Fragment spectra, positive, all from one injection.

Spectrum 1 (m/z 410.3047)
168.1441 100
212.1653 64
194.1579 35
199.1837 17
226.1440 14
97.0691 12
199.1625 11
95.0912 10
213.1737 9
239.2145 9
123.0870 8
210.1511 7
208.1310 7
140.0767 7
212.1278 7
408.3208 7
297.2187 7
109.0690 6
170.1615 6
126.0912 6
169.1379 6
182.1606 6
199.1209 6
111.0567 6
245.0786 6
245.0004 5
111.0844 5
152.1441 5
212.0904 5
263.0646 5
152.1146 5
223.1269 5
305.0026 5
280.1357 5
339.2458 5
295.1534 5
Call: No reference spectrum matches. No formula scored well. Low-mass fragments fit 152.1441 C10H18N+, 111.0567 C5H7N2O+. Elutes at 204 s.

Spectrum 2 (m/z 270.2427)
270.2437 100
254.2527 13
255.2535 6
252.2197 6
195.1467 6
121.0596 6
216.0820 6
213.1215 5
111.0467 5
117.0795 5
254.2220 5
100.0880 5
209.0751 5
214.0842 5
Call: Ion formula C16H32NO2+; adduct and structure open. This scan alone may not settle the call. Elutes at 222 s.

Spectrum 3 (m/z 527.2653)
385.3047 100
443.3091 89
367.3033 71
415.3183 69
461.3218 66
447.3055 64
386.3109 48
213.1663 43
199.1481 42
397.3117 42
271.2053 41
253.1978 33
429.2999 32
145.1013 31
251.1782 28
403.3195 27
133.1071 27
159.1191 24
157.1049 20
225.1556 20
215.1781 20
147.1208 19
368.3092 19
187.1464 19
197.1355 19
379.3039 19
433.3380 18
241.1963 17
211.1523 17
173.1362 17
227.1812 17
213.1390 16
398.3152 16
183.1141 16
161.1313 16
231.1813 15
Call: Best ion formula, uncertain: C27H43O8S+. Elutes at 271 s.

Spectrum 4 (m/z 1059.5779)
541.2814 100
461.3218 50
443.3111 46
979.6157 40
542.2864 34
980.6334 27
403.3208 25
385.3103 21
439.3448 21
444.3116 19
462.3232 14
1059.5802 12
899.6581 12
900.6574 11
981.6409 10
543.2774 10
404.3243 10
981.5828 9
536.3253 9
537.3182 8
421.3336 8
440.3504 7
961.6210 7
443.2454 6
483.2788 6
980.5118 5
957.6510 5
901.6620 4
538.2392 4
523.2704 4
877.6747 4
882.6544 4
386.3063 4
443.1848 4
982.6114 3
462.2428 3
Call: Ion formula C52H92NaO16S2+; adduct and structure open. Likely class: Steroids and steroid derivatives. This ion alone may not settle the call. Confidence 0.98. Elutes at 276 s.
Peak formulas, by exact mass: 961.6210 C52H90NaO14+ (H2O2S2 lost); 979.6157 C52H92NaO13S+ (SO3 lost); 981.5828 C51H90NaO12S2+ (CH2O4 lost); 1059.5802 C52H92NaO16S2+ (precursor)

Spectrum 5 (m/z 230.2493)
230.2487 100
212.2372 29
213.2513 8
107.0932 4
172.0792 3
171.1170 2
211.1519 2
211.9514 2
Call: Ion C14H32NO+, likely [M+H]+ of C14H31NO; structure open. This scan alone may not settle the call. Confidence 0.83. Elutes at 288 s.
Peak formulas, by exact mass: 212.2372 C14H30N+ (H2O lost); 230.2487 C14H32NO+ (precursor)

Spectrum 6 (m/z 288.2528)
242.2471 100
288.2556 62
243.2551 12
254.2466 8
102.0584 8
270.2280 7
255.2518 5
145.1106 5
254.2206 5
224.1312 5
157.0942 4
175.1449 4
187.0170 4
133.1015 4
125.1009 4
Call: Ion C16H34NO3+, likely [M+H]+ of C16H33NO3; structure open. Likely class: Carboxylic acids and derivatives. Confidence 0.76. Elutes at 292 s.
Peak formulas, by exact mass: 242.2471 C15H32NO+ (CH2O2 lost); 288.2556 C16H34NO3+ (precursor)
Ranked candidates for C16H33NO3 [M+H]+: 2-amino-3-tridecoxypropanoic acid, CCCCCCCCCCCCCOCC(N)C(=O)O 0.13; 2-(dodecylamino)-4-hydroxybutanoic acid, CCCCCCCCCCCCNC(CCO)C(=O)O 0.04; not listed 0.83

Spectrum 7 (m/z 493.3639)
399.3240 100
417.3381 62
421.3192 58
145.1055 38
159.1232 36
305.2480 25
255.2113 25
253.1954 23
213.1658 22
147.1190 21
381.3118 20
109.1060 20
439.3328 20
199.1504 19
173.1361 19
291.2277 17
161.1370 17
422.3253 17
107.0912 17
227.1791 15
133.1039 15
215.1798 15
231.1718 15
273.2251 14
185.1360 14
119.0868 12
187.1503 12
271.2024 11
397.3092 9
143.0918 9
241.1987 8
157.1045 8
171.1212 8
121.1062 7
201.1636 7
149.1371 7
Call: Best ion formula, uncertain: C28H49N2O5+. This ion alone may not settle the call. Confidence 0.65. Elutes at 292 s.
Peak formulas, by exact mass: 119.0868 C9H11+; 201.1636 C15H21+; 215.1798 C16H23+; 227.1791 C17H23+; 253.1954 C19H25+; 255.2113 C19H27+; 271.2024 C14H27N2O3+; 291.2277 C14H31N2O4+; 305.2480 C20H33O2+; 417.3381 C27H45O3+ (CH4N2O2 lost); 421.3192 C28H41N2O+ (H8O4 lost); 439.3328 C28H43N2O2+ (3 H2O lost)

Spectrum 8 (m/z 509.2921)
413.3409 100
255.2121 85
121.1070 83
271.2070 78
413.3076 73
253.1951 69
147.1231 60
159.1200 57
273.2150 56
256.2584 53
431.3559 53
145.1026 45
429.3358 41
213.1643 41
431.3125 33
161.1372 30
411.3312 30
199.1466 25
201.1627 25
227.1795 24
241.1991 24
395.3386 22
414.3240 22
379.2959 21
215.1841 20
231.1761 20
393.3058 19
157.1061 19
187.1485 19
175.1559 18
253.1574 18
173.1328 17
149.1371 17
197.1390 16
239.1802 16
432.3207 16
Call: Best ion formula, uncertain: C28H45O6S+. Confidence 0.54. Elutes at 296 s.
Peak formulas, by exact mass: 159.1200 C9H19S+; 173.1328 C13H17+; 187.1485 C14H19+; 199.1466 C15H19+; 201.1627 C15H21+; 213.1643 C16H21+; 215.1841 C13H27S+; 227.1795 C17H23+; 241.1991 C15H29S+; 253.1574 C18H21O+; 253.1951 C19H25+; 379.2959 C27H39O+; 413.3409 C28H45O2+ (O4S lost); 429.3358 C28H45O3+ (SO3 lost); 431.3125 C27H43O4+ (CH2O2S lost)

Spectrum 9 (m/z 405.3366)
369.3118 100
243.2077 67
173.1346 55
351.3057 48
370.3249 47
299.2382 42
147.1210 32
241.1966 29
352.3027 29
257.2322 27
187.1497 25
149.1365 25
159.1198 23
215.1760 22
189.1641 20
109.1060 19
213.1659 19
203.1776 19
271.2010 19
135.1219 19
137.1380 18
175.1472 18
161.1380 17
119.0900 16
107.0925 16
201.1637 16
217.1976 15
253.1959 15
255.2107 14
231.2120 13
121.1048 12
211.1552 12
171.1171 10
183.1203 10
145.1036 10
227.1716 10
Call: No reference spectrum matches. No formula scored well. Precursor loses 3 H2O to 351.3057. Low-mass fragments fit 171.1171 C13H15+, 161.1380 C6H17N4O+. Elutes at 308 s.

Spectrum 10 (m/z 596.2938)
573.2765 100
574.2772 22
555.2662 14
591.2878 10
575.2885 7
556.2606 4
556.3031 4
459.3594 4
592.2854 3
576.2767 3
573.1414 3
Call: Best ion formula, uncertain: C29H51KNO7S+. This ion alone may not settle the call. Some main peaks are unassigned, so the spectrum may be mixed. Elutes at 328 s.

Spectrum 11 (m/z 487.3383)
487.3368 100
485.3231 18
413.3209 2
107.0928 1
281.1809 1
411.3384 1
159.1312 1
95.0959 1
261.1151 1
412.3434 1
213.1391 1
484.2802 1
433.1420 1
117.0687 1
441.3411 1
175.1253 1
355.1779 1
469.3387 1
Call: Best ion formula, uncertain: C28H48NaO5+. This scan alone may not settle the call. Elutes at 353 s.

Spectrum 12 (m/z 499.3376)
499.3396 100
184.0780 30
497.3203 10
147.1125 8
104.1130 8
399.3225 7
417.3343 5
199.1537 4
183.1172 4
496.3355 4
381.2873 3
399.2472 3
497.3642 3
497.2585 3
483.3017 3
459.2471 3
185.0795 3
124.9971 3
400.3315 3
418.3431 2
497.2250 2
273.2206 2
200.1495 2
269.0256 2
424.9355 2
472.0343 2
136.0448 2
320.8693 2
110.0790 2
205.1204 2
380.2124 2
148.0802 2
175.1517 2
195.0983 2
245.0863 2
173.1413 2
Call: Ion formula C29H48NaO5+; adduct and structure open. This ion alone may not settle the call. Elutes at 356 s.

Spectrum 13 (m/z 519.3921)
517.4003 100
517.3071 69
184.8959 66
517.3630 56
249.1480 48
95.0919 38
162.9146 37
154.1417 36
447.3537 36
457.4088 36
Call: Best ion formula, uncertain: C30H54NaO5+. What was isolated is the M+2 isotope of that ion. Elutes at 522 s.

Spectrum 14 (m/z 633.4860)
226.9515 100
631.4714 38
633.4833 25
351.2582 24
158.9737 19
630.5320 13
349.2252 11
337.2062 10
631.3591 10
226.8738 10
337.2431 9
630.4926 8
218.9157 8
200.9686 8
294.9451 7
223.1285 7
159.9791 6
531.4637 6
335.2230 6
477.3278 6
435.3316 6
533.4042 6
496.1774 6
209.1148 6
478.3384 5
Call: Best ion formula, uncertain: C37H68NaO6+. What was isolated is the M+2 isotope of that ion. Elutes at 539 s.

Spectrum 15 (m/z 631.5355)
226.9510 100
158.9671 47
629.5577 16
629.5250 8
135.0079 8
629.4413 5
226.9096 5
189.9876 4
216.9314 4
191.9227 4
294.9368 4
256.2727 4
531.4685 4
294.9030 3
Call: Reads as inorganic or metal-containing ion. Confidence 0.80. Elutes at 619 s.

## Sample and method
Source given for the study: animalia
Instrument: maXis
Preparation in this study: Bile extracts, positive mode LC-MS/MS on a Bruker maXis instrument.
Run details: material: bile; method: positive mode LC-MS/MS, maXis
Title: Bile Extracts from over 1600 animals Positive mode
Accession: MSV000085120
